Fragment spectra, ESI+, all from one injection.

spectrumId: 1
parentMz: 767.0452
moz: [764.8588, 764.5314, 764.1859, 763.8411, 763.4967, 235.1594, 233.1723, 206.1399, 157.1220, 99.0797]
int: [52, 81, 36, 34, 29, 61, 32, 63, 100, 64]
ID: No confident formula. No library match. Observed at 552 s.

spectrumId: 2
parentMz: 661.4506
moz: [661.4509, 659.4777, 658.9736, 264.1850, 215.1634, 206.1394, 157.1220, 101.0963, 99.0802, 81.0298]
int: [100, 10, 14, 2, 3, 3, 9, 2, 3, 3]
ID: Fragments with one fitting formula: 101.0963 C6H13O+. No confident formula. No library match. Observed at 512 s.

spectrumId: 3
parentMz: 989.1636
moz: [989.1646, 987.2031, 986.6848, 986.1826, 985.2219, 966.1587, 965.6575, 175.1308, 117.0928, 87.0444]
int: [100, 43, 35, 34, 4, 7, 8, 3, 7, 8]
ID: Fragments with one fitting formula: 87.0444 C4H7O2+. No confident formula. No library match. Observed at 601 s.

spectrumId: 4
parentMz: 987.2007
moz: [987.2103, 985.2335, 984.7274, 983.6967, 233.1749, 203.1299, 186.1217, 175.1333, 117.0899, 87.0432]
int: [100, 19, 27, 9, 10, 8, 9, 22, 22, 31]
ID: Fragments with one fitting formula: 87.0432 C4H7O2+. No confident formula. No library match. Observed at 598 s.

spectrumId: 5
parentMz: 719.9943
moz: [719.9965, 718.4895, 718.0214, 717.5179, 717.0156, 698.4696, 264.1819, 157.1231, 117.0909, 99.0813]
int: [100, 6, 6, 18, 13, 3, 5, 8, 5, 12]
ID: Fragments with one fitting formula: 117.0909 C6H13O2+, 99.0813 C6H11O+. No confident formula. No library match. Observed at 534 s.

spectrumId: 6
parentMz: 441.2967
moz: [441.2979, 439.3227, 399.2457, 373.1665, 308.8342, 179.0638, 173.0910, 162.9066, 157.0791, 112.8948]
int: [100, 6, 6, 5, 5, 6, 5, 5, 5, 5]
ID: Ion formula probably C26H42NaO4+. A better scan would help confirm this. Observed at 518 s.

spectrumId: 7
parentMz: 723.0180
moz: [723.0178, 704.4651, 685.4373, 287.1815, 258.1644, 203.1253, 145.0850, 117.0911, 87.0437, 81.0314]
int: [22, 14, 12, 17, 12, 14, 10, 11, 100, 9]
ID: Fragments with one fitting formula: 117.0911 C6H13O2+, 87.0437 C4H7O2+. No confident formula. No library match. Observed at 515 s.

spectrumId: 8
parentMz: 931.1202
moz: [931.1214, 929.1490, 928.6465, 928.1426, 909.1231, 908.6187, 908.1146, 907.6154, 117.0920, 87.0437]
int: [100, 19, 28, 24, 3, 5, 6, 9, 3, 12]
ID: Fragments with one fitting formula: 87.0437 C4H7O2+. No confident formula. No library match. Observed at 580 s.

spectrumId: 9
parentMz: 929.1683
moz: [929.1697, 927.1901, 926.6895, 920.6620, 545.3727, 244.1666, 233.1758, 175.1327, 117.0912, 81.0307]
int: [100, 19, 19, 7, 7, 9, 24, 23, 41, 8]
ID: Fragments with one fitting formula: 117.0912 C6H13O2+. No confident formula. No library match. Observed at 568 s.

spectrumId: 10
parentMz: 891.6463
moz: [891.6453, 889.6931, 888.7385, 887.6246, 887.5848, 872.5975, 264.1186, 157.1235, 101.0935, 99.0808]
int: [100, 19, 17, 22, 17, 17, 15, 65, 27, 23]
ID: Fragments with one fitting formula: 99.0808 C6H11O+. No confident formula. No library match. Observed at 601 s.

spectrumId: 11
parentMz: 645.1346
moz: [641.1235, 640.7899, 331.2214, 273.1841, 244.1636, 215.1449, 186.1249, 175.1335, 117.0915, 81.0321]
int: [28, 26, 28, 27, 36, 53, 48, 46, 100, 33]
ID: Fragments with one fitting formula: 117.0915 C6H13O2+. No confident formula. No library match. Observed at 585 s.

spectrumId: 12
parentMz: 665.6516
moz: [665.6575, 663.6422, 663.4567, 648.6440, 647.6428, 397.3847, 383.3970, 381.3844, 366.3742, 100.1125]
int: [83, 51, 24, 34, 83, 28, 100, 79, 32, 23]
ann: ["precursor", null, null, null, "C42H83N2O2+ (H2O lost)", null, "C24H51N2O+", "C24H49N2O+", "C24H48NO+", "C6H14N+"]
ID: Ion formula probably C42H85N2O3+. Observed at 587 s.

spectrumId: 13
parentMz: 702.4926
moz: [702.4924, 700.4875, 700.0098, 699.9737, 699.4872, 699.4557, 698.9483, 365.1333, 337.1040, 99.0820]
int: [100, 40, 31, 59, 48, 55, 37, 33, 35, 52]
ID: No confident formula. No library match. Observed at 537 s.

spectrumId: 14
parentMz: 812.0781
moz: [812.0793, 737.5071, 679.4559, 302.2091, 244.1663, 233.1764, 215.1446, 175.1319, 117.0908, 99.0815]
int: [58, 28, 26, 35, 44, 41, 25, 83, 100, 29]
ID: No confident formula. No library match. Observed at 527 s.

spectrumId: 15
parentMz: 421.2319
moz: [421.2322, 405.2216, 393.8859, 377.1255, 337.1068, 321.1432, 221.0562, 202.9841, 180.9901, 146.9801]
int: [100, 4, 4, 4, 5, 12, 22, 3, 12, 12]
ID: Ion formula probably C18H39NaO7P+. Observed at 589 s.

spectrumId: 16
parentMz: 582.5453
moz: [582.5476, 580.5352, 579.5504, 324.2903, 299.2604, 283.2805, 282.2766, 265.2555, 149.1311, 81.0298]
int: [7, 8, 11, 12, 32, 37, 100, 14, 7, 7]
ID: Ion formula probably C36H72NO4+. Observed at 552 s.

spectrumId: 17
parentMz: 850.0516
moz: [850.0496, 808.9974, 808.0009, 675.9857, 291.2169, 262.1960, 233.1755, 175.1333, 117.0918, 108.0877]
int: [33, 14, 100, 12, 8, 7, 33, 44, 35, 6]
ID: Mass differences fit C3H6 to 808.0009. No confident formula. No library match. Observed at 549 s.

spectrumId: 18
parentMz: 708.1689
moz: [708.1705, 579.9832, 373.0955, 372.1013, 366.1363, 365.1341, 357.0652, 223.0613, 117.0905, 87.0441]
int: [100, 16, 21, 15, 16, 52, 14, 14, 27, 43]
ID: Fragments with one fitting formula: 87.0441 C4H7O2+. No confident formula. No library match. Observed at 514 s.

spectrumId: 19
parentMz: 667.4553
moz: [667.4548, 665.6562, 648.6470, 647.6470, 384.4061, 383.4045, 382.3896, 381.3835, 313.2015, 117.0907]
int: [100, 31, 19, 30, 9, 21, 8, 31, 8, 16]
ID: No confident formula. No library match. Observed at 590 s.

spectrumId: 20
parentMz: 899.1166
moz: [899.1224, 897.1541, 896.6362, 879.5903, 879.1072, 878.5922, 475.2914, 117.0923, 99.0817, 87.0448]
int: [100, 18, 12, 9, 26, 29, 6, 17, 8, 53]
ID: Mass differences fit HF to 879.1072. Fragments with one fitting formula: 87.0448 C4H7O2+. No confident formula. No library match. Observed at 572 s.

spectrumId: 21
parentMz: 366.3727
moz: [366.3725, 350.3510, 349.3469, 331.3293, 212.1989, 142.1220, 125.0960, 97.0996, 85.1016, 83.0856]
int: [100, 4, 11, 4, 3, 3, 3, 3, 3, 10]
ann: ["precursor", null, "C24H45O+ (NH3 lost)", null, null, "C8H16NO+", "C8H13O+", null, "C6H13+", "C6H11+"]
ID: Likely the lipid FA 24:1 amide (C24H47NO, [M+H]+). Observed at 532 s.

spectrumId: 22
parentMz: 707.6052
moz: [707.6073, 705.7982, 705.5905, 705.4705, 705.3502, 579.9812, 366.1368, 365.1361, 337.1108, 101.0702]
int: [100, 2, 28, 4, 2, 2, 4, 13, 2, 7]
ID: Ion formula probably C44H80N2NaO3+. Another ion of the same compound would help confirm this. Observed at 575 s.

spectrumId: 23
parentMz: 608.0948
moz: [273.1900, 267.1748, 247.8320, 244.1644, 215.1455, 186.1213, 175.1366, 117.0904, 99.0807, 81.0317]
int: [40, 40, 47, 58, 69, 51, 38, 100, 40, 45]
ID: Fragments with one fitting formula: 99.0807 C6H11O+. No confident formula. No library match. Observed at 558 s.

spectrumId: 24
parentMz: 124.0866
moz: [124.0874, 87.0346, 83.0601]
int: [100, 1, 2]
ann: ["precursor", null, "C4H7N2+ (C2H3N lost)"]
ID: The ion is C6H10N3+. A better scan would help confirm this. Observed at 574 s.

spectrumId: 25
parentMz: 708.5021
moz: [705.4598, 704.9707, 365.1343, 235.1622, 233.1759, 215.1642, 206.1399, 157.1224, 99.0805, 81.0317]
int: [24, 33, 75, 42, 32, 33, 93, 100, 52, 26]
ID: Fragments with one fitting formula: 157.1224 C9H17O2+, 99.0805 C6H11O+. No confident formula. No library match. Observed at 534 s.

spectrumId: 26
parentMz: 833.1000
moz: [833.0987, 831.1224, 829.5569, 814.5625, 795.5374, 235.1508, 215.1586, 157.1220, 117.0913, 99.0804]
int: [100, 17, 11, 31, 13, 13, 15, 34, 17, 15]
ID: Fragments with one fitting formula: 117.0913 C6H13O2+, 99.0804 C6H11O+. No confident formula. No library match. Observed at 577 s.

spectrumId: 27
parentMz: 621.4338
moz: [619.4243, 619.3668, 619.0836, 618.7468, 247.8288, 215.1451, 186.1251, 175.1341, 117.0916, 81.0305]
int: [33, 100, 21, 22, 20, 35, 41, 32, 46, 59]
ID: Fragments with one fitting formula: 117.0916 C6H13O2+. No confident formula. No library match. Observed at 572 s.

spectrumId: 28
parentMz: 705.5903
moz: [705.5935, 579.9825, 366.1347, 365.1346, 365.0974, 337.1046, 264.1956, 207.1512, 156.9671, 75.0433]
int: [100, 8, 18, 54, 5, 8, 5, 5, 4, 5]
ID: Fragments with one fitting formula: 75.0433 C3H7O2+. No confident formula. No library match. Observed at 576 s.

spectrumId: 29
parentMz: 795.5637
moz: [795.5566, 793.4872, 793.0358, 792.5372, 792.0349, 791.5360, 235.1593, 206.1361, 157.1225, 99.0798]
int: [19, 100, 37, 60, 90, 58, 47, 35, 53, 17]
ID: Fragments with one fitting formula: 157.1225 C9H17O2+. No confident formula. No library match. Observed at 563 s.

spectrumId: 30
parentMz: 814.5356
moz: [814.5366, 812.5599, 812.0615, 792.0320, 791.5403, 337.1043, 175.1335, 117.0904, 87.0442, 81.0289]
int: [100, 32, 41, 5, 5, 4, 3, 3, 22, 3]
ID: Fragments with one fitting formula: 87.0442 C4H7O2+. No confident formula. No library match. Observed at 540 s.

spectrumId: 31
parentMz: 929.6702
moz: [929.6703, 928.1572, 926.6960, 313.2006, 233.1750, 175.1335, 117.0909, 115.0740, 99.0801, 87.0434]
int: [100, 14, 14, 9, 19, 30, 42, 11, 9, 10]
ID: Fragments with one fitting formula: 117.0909 C6H13O2+, 87.0434 C4H7O2+. No confident formula. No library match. Observed at 569 s.

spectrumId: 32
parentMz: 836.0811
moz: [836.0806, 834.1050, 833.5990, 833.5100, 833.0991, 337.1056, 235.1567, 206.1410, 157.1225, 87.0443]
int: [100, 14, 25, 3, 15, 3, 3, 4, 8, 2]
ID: Fragments with one fitting formula: 157.1225 C9H17O2+, 87.0443 C4H7O2+. No confident formula. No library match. Observed at 577 s.

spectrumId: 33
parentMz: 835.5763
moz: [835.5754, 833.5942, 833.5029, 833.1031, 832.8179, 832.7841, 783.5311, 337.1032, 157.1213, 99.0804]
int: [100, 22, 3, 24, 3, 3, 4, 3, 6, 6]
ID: Fragments with one fitting formula: 99.0804 C6H11O+. No confident formula. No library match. Observed at 575 s.

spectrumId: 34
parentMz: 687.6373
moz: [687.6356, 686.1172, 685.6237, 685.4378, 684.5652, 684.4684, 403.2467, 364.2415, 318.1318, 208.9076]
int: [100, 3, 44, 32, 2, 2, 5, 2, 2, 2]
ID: The ion is C42H84N2NaO3+. Another ion of the same compound would help confirm this. Observed at 589 s.

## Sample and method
MS platform: maXis
Run type: blank
Project: Danone fermentation study
Accession: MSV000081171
